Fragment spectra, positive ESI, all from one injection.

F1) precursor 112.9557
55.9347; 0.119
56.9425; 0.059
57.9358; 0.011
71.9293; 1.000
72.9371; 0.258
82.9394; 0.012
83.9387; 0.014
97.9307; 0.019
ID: Likely inorganic or metal-containing ion.

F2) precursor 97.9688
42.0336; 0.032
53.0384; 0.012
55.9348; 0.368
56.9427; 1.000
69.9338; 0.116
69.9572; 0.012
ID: Likely inorganic or metal-containing ion.

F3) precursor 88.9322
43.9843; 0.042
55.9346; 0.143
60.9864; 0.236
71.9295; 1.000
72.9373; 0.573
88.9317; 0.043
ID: Likely inorganic or metal-containing ion.

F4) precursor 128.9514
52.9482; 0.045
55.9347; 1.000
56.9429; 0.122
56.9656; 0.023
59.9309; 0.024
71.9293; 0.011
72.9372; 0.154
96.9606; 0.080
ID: Likely inorganic or metal-containing ion.

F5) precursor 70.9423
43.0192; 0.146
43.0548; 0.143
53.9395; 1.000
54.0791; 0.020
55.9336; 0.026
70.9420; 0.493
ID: Likely inorganic or metal-containing ion.

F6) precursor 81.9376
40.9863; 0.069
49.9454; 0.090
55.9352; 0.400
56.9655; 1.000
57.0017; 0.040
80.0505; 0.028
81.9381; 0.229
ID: Likely inorganic or metal-containing ion.

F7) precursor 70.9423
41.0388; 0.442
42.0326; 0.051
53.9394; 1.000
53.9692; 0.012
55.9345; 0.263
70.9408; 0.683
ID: Likely inorganic or metal-containing ion.

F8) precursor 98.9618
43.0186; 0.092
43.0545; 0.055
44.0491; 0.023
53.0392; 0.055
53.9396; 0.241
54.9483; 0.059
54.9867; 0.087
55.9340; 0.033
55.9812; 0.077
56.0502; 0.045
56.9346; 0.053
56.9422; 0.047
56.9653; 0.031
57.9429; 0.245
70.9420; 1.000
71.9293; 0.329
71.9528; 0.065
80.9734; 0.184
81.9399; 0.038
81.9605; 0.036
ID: Likely inorganic or metal-containing ion.

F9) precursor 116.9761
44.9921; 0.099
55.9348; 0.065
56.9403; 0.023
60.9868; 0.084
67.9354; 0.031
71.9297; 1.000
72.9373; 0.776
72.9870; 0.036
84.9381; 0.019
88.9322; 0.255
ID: Likely inorganic or metal-containing ion.

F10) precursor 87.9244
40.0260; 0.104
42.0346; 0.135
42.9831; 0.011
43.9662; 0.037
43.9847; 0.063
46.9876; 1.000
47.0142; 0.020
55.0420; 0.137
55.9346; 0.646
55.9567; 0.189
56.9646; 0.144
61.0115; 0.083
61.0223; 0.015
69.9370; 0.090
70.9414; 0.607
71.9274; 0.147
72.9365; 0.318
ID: Likely inorganic or metal-containing ion.

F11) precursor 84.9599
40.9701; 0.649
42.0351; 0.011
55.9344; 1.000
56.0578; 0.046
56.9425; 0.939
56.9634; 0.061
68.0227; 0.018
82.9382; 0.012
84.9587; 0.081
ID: Likely inorganic or metal-containing ion.

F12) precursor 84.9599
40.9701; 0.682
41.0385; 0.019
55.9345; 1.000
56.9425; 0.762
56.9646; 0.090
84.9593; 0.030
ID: Likely inorganic or metal-containing ion.

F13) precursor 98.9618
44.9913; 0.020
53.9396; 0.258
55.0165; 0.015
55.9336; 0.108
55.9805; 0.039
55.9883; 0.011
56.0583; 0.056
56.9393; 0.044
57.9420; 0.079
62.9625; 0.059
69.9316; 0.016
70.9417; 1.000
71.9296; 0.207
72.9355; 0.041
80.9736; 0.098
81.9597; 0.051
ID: Likely inorganic or metal-containing ion.

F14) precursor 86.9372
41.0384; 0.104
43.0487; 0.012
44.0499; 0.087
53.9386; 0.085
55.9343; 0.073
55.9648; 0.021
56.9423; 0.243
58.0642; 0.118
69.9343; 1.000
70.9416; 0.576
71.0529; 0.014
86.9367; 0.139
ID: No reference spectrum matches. Formula: undetermined.

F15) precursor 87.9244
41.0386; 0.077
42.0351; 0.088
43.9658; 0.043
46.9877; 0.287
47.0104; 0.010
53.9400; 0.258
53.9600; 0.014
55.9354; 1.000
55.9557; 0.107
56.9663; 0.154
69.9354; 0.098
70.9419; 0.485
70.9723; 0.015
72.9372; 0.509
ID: Likely inorganic or metal-containing ion.

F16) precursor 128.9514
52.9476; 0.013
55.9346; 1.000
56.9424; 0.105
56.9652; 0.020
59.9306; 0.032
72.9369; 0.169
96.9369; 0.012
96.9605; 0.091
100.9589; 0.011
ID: Likely inorganic or metal-containing ion.

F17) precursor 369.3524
57.0702; 0.268 C4H9+
69.0695; 0.311 C5H9+
71.0850; 0.185 C5H11+
83.0854; 0.257 C6H11+
95.0852; 0.531 C7H11+
109.1004; 0.646 C8H13+
123.1161; 0.443 C9H15+
133.1013; 0.194 C10H13+
135.1156; 0.681
137.1313; 0.163
147.1169; 0.933 C11H15+
149.1329; 0.258 C11H17+
151.1467; 0.280
161.1319; 0.677 C12H17+
175.1482; 0.376 C13H19+
189.1665; 0.246
203.1797; 0.164 C15H23+
215.1799; 0.167 C16H23+
229.1945; 0.202 C17H25+
243.2092; 0.312
259.2414; 0.319 C19H31+
369.3520; 1.000 C27H45+ precursor
ID: [M+H-2H2O]+ of C27H48O2; a weak lead is 5-beta-cholestan-3-beta,6-beta-diol, CC(C)CCCC(C)C1CCC2C3CC(O)C4CC(O)CCC4(C)C3CCC12C or something close to it. Likely class: Steroids and steroid derivatives.
Structure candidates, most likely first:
  Cholesterol, CC(C)CCCC(C)C1CCC2C3CC=C4CC(O)CCC4(C)C3CCC12C as [M+H-H2O]+ 0.30
  5-beta-cholestan-3-beta,6-beta-diol, CC(C)CCCC(C)C1CCC2C3CC(O)C4CC(O)CCC4(C)C3CCC12C as [M+H-2H2O]+ 0.05
  something else 0.65

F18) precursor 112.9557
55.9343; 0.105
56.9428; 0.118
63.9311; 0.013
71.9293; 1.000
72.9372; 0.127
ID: Likely inorganic or metal-containing ion.

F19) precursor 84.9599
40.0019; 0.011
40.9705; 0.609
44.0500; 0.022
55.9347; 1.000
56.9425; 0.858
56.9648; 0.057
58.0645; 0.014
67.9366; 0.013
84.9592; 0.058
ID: Likely inorganic or metal-containing ion.

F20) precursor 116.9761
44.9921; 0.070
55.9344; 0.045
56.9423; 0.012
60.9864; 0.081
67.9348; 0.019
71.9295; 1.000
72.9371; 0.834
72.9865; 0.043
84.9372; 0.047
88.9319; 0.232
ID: Likely inorganic or metal-containing ion.

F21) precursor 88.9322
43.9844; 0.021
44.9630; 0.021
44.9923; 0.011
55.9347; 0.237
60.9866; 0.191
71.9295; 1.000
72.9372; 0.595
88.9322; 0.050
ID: Likely inorganic or metal-containing ion.

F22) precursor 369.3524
57.0704; 0.346 C4H9+
69.0702; 0.233 C5H9+
71.0851; 0.230 C5H11+
81.0695; 0.270 C6H9+
83.0852; 0.398 C6H11+
95.0853; 0.589 C7H11+
107.0848; 0.347 C8H11+
109.1010; 0.538 C8H13+
111.1164; 0.168 C8H15+
119.0853; 0.189 C9H11+
121.1003; 0.247 C9H13+
123.1163; 0.316 C9H15+
133.1007; 0.167 C10H13+
135.1171; 0.761 C10H15+
147.1167; 0.671 C11H15+
149.1331; 0.405 C11H17+
161.1329; 0.645 C12H17+
189.1626; 0.173 C14H21+
203.1806; 0.188
215.1793; 0.346 C16H23+
229.1942; 0.243 C17H25+
369.3505; 1.000 C27H45+ precursor
ID: [M+H-2H2O]+ of C27H48O2; a weak lead is 5-beta-cholestan-3-beta,6-beta-diol, CC(C)CCCC(C)C1CCC2C3CC(O)C4CC(O)CCC4(C)C3CCC12C or something close to it. Likely class: Steroids and steroid derivatives.

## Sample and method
Organism or sample type: Homo sapiens
MS platform: 6545 Q-TOF LC/MS
Dose: 25 uL injection
Study: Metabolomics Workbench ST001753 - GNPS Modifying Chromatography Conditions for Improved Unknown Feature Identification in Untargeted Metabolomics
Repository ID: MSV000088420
